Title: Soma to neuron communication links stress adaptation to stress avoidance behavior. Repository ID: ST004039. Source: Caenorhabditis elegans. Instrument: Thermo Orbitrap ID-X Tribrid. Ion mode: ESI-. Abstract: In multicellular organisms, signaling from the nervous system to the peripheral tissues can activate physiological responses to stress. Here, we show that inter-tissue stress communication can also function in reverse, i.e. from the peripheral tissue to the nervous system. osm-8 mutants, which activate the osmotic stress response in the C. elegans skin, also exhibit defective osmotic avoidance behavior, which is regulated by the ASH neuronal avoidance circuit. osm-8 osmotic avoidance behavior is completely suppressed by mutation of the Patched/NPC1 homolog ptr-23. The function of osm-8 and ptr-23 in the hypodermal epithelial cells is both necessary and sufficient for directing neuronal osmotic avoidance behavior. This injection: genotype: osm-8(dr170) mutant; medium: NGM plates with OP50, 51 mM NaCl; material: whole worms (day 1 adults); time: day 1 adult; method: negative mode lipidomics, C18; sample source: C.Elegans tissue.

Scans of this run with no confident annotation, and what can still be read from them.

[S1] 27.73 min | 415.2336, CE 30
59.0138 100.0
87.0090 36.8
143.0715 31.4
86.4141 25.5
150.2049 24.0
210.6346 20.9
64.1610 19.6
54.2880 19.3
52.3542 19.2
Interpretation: Ion formula C21H35O8-; adduct and structure open. Estimated probability 0.98. The spectrum may be mixed.
Fragment ions: 59.0138: C2H3O2- | 87.0090: C3H3O3- | 143.0715: C7H11O3-

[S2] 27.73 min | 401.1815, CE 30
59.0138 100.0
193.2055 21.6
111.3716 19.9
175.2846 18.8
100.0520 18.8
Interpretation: Ion formula probably C19H29O9-. Estimated probability 0.53. The spectrum may be mixed.
Fragment ions: 59.0138: C2H3O2-

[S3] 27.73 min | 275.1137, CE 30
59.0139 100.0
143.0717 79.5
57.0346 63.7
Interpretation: Ion formula C12H19O7-; adduct and structure open. This scan alone may not settle the call. Estimated probability 0.97. The spectrum may be mixed.
Fragment ions: 57.0346: C3H5O- | 59.0139: C2H3O2- | 143.0717: C7H11O3-
